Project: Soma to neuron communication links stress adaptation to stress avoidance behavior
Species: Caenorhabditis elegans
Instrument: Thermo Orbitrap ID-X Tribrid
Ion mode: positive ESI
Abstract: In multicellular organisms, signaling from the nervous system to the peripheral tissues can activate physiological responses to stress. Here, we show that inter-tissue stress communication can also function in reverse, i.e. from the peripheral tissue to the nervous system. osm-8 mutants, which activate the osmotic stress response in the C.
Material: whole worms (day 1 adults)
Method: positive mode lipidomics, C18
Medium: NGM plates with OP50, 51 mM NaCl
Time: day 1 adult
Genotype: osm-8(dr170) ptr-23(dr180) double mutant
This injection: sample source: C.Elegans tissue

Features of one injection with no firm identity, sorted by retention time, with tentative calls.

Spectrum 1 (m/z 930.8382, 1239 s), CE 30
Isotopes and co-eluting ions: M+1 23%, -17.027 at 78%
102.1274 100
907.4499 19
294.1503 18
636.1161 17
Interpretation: Best ion formula, uncertain: C59H110NO6+. What was isolated is the M+2 isotope of that ion. (p = 0.81)

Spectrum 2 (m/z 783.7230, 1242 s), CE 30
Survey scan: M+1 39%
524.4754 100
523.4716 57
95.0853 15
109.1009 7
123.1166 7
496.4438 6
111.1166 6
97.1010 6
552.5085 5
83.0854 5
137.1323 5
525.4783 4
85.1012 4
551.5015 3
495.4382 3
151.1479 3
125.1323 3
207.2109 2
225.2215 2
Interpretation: Low-mass fragments fit 123.1166 C9H15+, 111.1166 C8H15+, 109.1009 C8H13+, 97.1010 C7H13+, 95.0853 C7H11+. No formula scored well. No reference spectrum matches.

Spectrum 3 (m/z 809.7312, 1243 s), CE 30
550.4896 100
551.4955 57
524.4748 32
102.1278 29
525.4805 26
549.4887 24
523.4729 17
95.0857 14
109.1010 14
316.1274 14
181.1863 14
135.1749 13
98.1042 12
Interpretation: Low-mass fragments fit 109.1010 C8H13+, 102.1278 C6H16N+, 95.0857 C7H11+. No formula scored well. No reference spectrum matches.

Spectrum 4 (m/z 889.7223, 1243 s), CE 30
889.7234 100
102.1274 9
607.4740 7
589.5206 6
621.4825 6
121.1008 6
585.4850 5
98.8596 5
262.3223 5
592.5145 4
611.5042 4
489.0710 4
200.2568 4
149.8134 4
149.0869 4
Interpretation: Best ion formula, uncertain: C56H98NaO6+. Another ion of the same compound would help confirm this. The spectrum may be mixed.

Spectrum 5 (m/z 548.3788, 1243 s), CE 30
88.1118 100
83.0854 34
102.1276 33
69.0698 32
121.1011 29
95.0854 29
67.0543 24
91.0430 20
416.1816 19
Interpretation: Tentative formulas, best first: C28H54NO9+ (83% of fragment height). If C28H54NO9+: fragments: 121.1011 C9H13+, 102.1276 C6H16N+, 95.0854 C7H11+, 88.1118 C5H14N+, 83.0854 C6H11+, 69.0698 C5H9+, 67.0543 C5H7+. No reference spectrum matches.

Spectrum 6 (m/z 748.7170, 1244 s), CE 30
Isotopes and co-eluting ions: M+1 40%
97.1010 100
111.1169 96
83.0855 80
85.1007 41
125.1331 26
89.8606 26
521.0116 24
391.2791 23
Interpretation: Tentative formulas, best first: C48H94NO4+ (64% of fragment height). If C48H94NO4+: fragment formulas: 125.1331 C9H17+, 111.1169 C8H15+, 97.1010 C7H13+, 85.1007 C6H13+, 83.0855 C6H11+. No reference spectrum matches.

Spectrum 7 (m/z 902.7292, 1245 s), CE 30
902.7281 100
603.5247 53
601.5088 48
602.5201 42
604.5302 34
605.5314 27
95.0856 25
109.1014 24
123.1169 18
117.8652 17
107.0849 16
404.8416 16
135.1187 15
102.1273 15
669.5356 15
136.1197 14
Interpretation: Best ion formula, uncertain: C57H98NaO6+. What was isolated is the M+1 isotope of that ion.

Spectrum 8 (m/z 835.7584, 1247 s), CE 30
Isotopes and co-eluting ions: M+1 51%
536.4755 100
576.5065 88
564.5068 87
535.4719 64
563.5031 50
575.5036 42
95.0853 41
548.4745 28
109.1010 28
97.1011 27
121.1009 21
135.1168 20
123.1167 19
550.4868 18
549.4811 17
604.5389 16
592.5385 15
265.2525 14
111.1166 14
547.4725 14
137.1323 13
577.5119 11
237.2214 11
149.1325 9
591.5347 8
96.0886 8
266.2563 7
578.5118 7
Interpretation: The ion is C52H100NO6+. What was isolated is the M+1 isotope of that ion.
